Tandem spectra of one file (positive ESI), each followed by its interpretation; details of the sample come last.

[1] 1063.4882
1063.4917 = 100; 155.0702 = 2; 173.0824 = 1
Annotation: Tentative composition C48H80NaO24+. This ion alone may not settle the call. Confidence 0.83. Elutes at 330 s.

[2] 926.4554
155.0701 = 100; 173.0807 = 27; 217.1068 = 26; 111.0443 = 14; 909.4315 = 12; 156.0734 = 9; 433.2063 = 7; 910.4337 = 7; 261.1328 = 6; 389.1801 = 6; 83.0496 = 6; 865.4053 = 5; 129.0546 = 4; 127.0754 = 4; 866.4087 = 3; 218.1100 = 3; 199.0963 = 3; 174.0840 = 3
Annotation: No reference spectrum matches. Formula: undetermined. Neutral losses: NH3 to 909.4315. Low-mass fragments fit 83.0496 C5H7O+. Elutes at 330 s.

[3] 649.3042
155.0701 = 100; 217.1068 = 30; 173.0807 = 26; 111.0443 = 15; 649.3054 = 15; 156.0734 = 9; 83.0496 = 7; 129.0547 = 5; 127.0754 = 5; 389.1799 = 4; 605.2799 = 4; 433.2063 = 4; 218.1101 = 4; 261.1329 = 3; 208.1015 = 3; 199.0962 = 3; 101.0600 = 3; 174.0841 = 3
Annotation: Tentative composition C30H49O15+. Confidence 0.66. Elutes at 331 s.
Peaks:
- 83.0496 C5H7O+
- 111.0443 C6H7O2+
- 127.0754 C7H11O2+
- 129.0547 C6H9O3+
- 173.0807 C8H13O4+
- 217.1068 C10H17O5+
- 389.1799 C18H29O9+
- 649.3054 C30H49O15+ (precursor)
Possible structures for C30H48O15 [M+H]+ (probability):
- O=C1CCCCC(=O)OCCOCCOC(=O)CCCCC(=O)OCCOCCOC(=O)CCCCC(=O)OCCOCCO1 (in silico) 22%
- other 78%

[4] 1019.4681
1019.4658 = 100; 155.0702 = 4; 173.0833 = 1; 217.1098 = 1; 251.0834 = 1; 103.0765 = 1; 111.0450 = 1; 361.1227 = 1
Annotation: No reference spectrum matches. Formula: undetermined. Low-mass fragments fit 111.0450 C6H7O2+, 103.0765 C5H11O2+. Elutes at 331 s.

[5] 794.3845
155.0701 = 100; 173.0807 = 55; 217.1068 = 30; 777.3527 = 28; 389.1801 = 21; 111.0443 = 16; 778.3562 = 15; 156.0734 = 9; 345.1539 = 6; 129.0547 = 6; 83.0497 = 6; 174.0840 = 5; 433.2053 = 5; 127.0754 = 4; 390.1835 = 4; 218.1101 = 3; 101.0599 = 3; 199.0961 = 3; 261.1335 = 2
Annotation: Tentative composition C36H60NO18+. Confidence 0.56. Elutes at 332 s.
Peaks:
- 83.0497 C5H7O+
- 111.0443 C6H7O2+
- 127.0754 C7H11O2+
- 129.0547 C6H9O3+
- 173.0807 C8H13O4+
- 217.1068 C10H17O5+
- 345.1539 C16H25O8+
- 389.1801 C18H29O9+
- 777.3527 C36H57O18+ loss of NH3

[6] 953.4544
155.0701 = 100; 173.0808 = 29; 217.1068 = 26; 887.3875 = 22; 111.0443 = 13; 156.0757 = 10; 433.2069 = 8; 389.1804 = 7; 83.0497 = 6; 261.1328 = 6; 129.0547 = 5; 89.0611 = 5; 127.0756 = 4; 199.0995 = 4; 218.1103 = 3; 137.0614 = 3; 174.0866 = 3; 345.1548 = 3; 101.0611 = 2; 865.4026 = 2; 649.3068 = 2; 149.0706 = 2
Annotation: Tentative composition C44H73O22+. This ion alone may not settle the call. Confidence 0.66. Elutes at 332 s.
Peaks:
- 83.0497 C5H7O+
- 111.0443 C6H7O2+
- 129.0547 C6H9O3+
- 173.0808 C8H13O4+
- 217.1068 C10H17O5+
- 261.1328 C12H21O6+
- 389.1804 C18H29O9+
- 433.2069 C20H33O10+

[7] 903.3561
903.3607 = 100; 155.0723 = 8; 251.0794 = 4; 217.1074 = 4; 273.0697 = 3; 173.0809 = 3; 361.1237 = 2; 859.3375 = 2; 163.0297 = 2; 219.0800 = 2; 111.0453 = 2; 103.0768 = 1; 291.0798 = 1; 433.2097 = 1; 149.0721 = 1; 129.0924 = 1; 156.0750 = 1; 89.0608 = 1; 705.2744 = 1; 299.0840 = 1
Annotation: Tentative composition C40H64KO20+. This ion alone may not settle the call. Confidence 0.64. Elutes at 333 s.
Peaks:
- 89.0608 C4H9O2+
- 111.0453 C6H7O2+
- 173.0809 C8H13O4+
- 217.1074 C10H17O5+
- 299.0840 C19H16KO+
- 361.1237 C26H17O2+
- 433.2097 C20H33O10+
- 705.2744 C30H50KO16+
- 859.3375 C38H60KO19+ loss of C2H4O
- 903.3607 C40H64KO20+ (precursor)

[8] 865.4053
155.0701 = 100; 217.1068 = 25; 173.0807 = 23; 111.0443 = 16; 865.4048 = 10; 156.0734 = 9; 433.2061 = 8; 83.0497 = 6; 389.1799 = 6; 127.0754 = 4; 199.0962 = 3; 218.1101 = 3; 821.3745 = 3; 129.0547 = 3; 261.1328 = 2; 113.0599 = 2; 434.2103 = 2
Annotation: Tentative composition C40H65O20+. Confidence 0.81. Elutes at 333 s.
Peaks:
- 83.0497 C5H7O+
- 111.0443 C6H7O2+
- 173.0807 C8H13O4+
- 217.1068 C10H17O5+
- 389.1799 C18H29O9+
- 433.2061 C20H33O10+
- 865.4048 C40H65O20+ (precursor)

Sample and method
Species: Homo sapiens
Acquired on: Q Exactive
Study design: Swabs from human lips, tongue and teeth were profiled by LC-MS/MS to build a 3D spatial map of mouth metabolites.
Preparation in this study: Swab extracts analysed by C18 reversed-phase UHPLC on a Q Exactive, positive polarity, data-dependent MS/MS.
Material: mouth swab
Method: C18 RP-UHPLC, Q Exactive, positive mode
Title: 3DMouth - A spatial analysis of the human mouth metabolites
Tags: Human, Swab, Mouth, Teeth
